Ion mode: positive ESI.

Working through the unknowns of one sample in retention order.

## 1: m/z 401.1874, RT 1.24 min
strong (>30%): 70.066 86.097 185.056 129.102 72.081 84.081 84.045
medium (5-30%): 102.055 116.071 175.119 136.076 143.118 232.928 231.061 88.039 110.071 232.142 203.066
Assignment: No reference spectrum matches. Formula: undetermined. Fragments with one fitting formula: 143.118 C7H15N2O+, 136.076 C8H10NO+, 116.071 C5H10NO2+, 110.071 C5H8N3+, 102.055 C4H8NO2+, 88.039 C3H6NO2+, 86.097 C5H12N+, 84.081 C5H10N+, 84.045 C4H6NO+, 72.081 C4H10N+, 70.066 C4H8N+. Possible markers: 136.076 (tyrosine immonium), 86.097 (leucine or isoleucine immonium), 84.081 (lysine or pipecolate immonium).

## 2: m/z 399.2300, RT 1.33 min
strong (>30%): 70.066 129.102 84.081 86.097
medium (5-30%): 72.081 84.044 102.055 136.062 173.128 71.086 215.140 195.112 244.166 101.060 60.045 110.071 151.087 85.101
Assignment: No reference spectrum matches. Formula: undetermined. Fragments with one fitting formula: 129.102 C6H13N2O+, 110.071 C5H8N3+, 102.055 C4H8NO2+, 101.060 C5H9O2+, 86.097 C5H12N+, 85.101 C6H13+, 84.081 C5H10N+, 84.044 C4H6NO+, 72.081 C4H10N+, 71.086 C5H11+, 70.066 C4H8N+, 60.045 C2H6NO+. Possible markers: 86.097 (leucine or isoleucine immonium), 84.081 (lysine or pipecolate immonium), 84.044 (glutamate or glutamine fragment).

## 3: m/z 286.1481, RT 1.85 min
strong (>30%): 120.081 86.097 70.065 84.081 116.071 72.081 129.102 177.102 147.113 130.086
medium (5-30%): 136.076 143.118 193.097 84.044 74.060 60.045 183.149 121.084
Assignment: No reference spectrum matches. Candidate ion formulas, none certain: C14H24NO3S+, score 0.12. Fragments with one fitting formula: 147.113 C6H15N2O2+, 130.086 C6H12NO2+, 120.081 C8H10N+, 116.071 C5H10NO2+, 86.097 C5H12N+, 84.081 C5H10N+, 84.044 C4H6NO+, 74.060 C3H8NO+, 72.081 C4H10N+, 70.065 C4H8N+, 60.045 C2H6NO+. Possible markers: 120.081 (phenylalanine immonium), 86.097 (leucine or isoleucine immonium), 84.081 (lysine or pipecolate immonium).

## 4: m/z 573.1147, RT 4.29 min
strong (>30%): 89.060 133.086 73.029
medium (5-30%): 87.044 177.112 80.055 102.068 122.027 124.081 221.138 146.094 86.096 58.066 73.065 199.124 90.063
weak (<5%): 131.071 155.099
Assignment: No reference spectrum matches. Formula: undetermined. Fragments with one fitting formula: 89.060 C4H9O2+, 87.044 C4H7O2+, 86.096 C5H12N+, 73.065 C4H9O+, 73.029 C3H5O2+, 58.066 C3H8N+. Possible markers: 89.060 (polyethylene glycol unit).

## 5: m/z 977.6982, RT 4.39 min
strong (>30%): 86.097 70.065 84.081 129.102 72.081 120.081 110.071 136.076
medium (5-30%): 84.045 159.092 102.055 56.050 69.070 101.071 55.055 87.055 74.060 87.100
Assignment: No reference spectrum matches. Formula: undetermined. Fragments with one fitting formula: 159.092 C10H11N2+, 136.076 C8H10NO+, 120.081 C8H10N+, 110.071 C5H8N3+, 102.055 C4H8NO2+, 101.071 C4H9N2O+, 87.055 C3H7N2O+, 86.097 C5H12N+, 84.081 C5H10N+, 84.045 C4H6NO+, 74.060 C3H8NO+, 72.081 C4H10N+, 70.065 C4H8N+, 69.070 C5H9+, 56.050 C3H6N+, 55.055 C4H7+. Possible markers: 136.076 (tyrosine immonium), 120.081 (phenylalanine immonium), 110.071 (histidine immonium).

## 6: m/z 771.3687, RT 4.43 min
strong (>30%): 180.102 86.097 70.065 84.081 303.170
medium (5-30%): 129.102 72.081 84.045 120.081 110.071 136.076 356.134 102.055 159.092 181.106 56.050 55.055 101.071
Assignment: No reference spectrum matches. Formula: undetermined. Fragments with one fitting formula: 159.092 C10H11N2+, 120.081 C8H10N+, 110.071 C5H8N3+, 102.055 C4H8NO2+, 101.071 C4H9N2O+, 86.097 C5H12N+, 84.081 C5H10N+, 84.045 C4H6NO+, 72.081 C4H10N+, 70.065 C4H8N+, 56.050 C3H6N+, 55.055 C4H7+. Possible markers: 120.081 (phenylalanine immonium), 110.071 (histidine immonium), 86.097 (leucine or isoleucine immonium).

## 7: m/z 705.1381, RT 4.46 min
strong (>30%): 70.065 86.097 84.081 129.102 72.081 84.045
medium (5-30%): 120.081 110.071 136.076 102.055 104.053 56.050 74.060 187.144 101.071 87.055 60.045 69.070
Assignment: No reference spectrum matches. Formula: undetermined. Fragments with one fitting formula: 120.081 C8H10N+, 102.055 C4H8NO2+, 101.071 C4H9N2O+, 87.055 C3H7N2O+, 86.097 C5H12N+, 84.081 C5H10N+, 84.045 C4H6NO+, 74.060 C3H8NO+, 72.081 C4H10N+, 70.065 C4H8N+, 69.070 C5H9+, 60.045 C2H6NO+, 56.050 C3H6N+. Possible markers: 120.081 (phenylalanine immonium), 86.097 (leucine or isoleucine immonium), 84.081 (lysine or pipecolate immonium).

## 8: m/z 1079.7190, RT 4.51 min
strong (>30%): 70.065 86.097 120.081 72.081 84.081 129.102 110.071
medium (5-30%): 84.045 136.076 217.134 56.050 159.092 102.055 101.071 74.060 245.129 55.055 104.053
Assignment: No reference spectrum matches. Formula: undetermined. Fragments with one fitting formula: 159.092 C10H11N2+, 120.081 C8H10N+, 110.071 C5H8N3+, 102.055 C4H8NO2+, 101.071 C4H9N2O+, 86.097 C5H12N+, 84.081 C5H10N+, 84.045 C4H6NO+, 74.060 C3H8NO+, 72.081 C4H10N+, 70.065 C4H8N+, 56.050 C3H6N+, 55.055 C4H7+. Possible markers: 120.081 (phenylalanine immonium), 110.071 (histidine immonium), 86.097 (leucine or isoleucine immonium).
